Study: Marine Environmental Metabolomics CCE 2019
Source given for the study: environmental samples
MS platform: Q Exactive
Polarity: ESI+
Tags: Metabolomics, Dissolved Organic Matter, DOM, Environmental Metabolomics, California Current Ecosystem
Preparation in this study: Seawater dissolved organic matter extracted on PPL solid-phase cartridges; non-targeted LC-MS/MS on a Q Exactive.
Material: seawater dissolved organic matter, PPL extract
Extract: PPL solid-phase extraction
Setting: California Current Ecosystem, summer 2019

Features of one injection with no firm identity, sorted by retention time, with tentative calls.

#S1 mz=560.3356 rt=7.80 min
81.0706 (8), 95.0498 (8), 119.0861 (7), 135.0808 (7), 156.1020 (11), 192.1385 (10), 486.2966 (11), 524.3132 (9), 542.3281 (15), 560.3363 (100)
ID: By mass alone: 156.1020 C8H14NO2+, 135.0808 C9H11O+, 119.0861 C9H11+, 95.0498 C6H7O+, 81.0706 C6H9+.

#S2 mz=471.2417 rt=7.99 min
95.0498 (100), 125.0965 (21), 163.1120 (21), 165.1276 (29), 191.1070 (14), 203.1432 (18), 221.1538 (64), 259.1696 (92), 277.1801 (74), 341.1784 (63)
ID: Formula candidates: C24H39O7S+ (score 0.69, explains 100%). Top candidate: [M+H]+ of C24H38O7S. Assuming C24H39O7S+: fragment formulas: 341.1784 C18H29O4S+, 277.1801 C17H25O3+, 259.1696 C17H23O2+, 221.1538 C14H21O2+, 203.1432 C14H19O+, 191.1070 C12H15O2+, 165.1276 C11H17O+, 163.1120 C11H15O+, 125.0965 C8H13O+, 95.0498 C6H7O+.

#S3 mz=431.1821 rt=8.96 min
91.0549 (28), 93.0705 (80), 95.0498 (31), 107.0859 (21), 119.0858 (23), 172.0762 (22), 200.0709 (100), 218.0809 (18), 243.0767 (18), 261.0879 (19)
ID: Formula candidates: C22H27N2O7+ (score 0.23, explains 96%). By mass alone: 119.0858 C9H11+, 107.0859 C8H11+, 95.0498 C6H7O+, 93.0705 C7H9+, 91.0549 C7H7+. Commonly read as 91.0549 (benzyl or tropylium), though other structures fit.

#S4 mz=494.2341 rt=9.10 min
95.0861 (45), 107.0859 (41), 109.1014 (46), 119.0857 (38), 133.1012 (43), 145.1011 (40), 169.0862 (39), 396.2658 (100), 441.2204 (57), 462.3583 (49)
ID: By mass alone: 119.0857 C9H11+, 109.1014 C8H13+, 107.0859 C8H11+, 95.0861 C7H11+.

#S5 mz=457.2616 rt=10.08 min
95.0497 (86, C6H7O+), 95.0861 (50, C7H11+), 107.0858 (50, C8H11+), 109.1017 (40, C8H13+), 125.0964 (74, C8H13O+), 133.1013 (41), 143.0527 (100, C7H11OS+), 269.1571 (59, C15H25O2S+), 325.1834 (70, C18H29O3S+), 457.2623 (48, C24H41O6S+ (precursor))
ID: Best ion formula, uncertain: C24H41O6S+. (p = 0.54)

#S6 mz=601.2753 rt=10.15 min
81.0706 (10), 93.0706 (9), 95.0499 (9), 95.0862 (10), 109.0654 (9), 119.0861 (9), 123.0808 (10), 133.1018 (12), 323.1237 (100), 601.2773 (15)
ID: Formula candidates: C31H41N2O10+ (score 0.32, explains 100%). By mass alone: 123.0808 C8H11O+, 119.0861 C9H11+, 109.0654 C7H9O+, 95.0862 C7H11+, 95.0499 C6H7O+, 93.0706 C7H9+, 81.0706 C6H9+.

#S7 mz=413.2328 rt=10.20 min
81.0706 (49, C6H9+), 83.0498 (74, C5H7O+), 93.0706 (50, C7H9+), 95.0861 (66, C7H11+), 107.0860 (83, C8H11+), 109.1017 (79, C8H13+), 123.0807 (100, C8H11O+), 133.1012 (51), 145.1015 (50), 163.1121 (50, C11H15O+)
ID: Best ion formula, uncertain: C25H33O5+. This ion alone may not settle the call. (p = 0.80)

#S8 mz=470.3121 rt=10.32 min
93.0706 (25, C7H9+), 95.0496 (23, C6H7O+), 95.0862 (47, C7H11+), 98.0970 (61, C6H12N+), 107.0861 (29, C8H11+), 109.1017 (34, C8H13+), 119.0861 (22, C9H11+), 133.1016 (33), 140.1072 (41, C8H14NO+), 252.1599 (100, C14H22NO3+)
ID: Best ion formula, uncertain: C25H44NO7+. (p = 0.57)

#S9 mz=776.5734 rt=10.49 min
87.0448 (14, C4H7O2+), 89.0604 (100, C4H9O2+), 131.0704 (6, C6H11O3+), 133.0862 (69), 177.1124 (15, C8H17O4+), 184.0736 (5), 591.3576 (6)
ID: Best ion formula, uncertain: C38H82NO14+. (p = 0.50).
Structure candidates for C38H78O14 [M+NH4]+, most likely first: CCCCCCCCCCCCOCCOCCOCCOCCOCCOCCOCCOCCOCCOCCOCCOCCOCCO: 0.42; none of these: 0.58

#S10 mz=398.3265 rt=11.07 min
89.0603 (42), 95.0861 (38, C7H11+), 109.1017 (91, C8H13+), 121.0651 (73, C8H9O+), 123.1171 (41, C9H15+), 151.1487 (40, C11H19+), 165.0909 (50, C10H13O2+), 227.1278 (95, C12H19O4+), 363.3259 (100), 381.3376 (32)
ID: Best ion formula, uncertain: C23H44NO4+. (p = 0.85)

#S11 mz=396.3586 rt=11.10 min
85.1018 (15, C6H13+), 89.0603 (100), 90.0636 (32), 91.0647 (16), 133.0859 (31), 134.0898 (31), 195.1232 (19), 196.1259 (27, C15H16+•), 197.1274 (24), 379.3331 (62, C23H43N2O2+)
ID: Best ion formula, uncertain: C23H46N3O2+. (p = 0.51)

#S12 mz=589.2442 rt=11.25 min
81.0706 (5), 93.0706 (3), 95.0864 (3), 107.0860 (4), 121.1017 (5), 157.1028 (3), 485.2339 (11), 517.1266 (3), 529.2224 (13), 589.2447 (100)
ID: Formula candidates: C34H37O9+ (score 0.46, explains 73%). By mass alone: 121.1017 C9H13+, 107.0860 C8H11+, 95.0864 C7H11+, 93.0706 C7H9+, 81.0706 C6H9+.

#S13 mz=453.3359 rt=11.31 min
81.0707 (10, C6H9+), 85.1018 (14, C6H13+), 89.0603 (100), 90.0636 (18), 133.0862 (52), 134.0895 (15), 239.1493 (20), 240.1529 (9), 436.3713 (30), 453.3344 (10, C30H45O3+ (precursor))
ID: Best ion formula, uncertain: C30H45O3+. (p = 0.79)

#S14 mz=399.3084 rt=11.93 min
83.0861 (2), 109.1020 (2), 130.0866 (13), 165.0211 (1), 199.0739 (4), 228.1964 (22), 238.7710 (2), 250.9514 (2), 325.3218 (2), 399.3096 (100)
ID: The ion is C21H44NaO5+. This ion alone may not settle the call.
